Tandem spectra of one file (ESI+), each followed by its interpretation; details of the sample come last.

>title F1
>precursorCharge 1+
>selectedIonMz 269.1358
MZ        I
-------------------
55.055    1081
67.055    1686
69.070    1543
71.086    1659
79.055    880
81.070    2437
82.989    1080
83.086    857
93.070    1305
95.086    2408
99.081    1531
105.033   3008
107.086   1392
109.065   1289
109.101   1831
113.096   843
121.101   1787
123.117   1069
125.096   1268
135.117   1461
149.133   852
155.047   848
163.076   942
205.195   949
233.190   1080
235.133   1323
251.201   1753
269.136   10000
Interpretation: Best ion formula, uncertain: C12H22NaO5+. This spectrum alone may not be enough to confirm it. Retention 207 s.

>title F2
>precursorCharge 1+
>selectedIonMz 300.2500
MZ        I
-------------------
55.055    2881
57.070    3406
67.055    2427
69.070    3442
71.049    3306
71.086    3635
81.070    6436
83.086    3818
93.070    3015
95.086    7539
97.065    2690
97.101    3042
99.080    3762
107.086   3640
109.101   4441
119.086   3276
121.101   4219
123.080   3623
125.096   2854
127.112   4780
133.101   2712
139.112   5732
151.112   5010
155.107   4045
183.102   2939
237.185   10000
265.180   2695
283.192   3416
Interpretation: Small ions: 99.080 C6H11O+, 95.086 C7H11+, 83.086 C6H11+, 81.070 C6H9+, 71.086 C5H11+. Retention 207 s.

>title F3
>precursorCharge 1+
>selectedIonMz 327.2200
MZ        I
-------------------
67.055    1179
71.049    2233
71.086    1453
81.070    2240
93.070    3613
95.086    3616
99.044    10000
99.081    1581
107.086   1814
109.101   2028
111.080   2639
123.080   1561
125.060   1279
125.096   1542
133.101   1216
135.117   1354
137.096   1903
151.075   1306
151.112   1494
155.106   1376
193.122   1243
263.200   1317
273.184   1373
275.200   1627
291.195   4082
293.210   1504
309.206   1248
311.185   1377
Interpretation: Small ions: 99.044 C5H7O2+, 95.086 C7H11+, 93.070 C7H9+, 81.070 C6H9+, 71.049 C4H7O+. Retention 207 s.

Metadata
Sample origin: Homo sapiens
Acquired on: Q Exactive
Extract: ethanol-water (9:1)
Material: oral cavity swab
Time: day 1
Method: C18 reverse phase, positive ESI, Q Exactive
